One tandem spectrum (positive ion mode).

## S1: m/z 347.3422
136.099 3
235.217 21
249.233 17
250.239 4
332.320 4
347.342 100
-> Tentative composition C23H43N2+. This scan alone may not settle the call. (p = 0.69). Eluted at 20.6 min.
Annotated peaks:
  136.099: C8H12N2+•
  235.217: C15H27N2+ (loss of C8H16)
  249.233: C16H29N2+ (loss of C7H14)
  332.320: C22H40N2+•
  347.342: C23H43N2+ (precursor)

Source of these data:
Organism: Orbicella faveolata
Acquired on: impact II
Preparation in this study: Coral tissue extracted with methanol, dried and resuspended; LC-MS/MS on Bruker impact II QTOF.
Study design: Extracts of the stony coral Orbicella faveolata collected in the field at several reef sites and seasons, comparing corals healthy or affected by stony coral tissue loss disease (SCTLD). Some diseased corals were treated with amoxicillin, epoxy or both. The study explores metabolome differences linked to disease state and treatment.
Sample: material: coral tissue extract; time: Fall; health: healthy (SCTLD absent); treatment: epoxy; setting: ECA
Project: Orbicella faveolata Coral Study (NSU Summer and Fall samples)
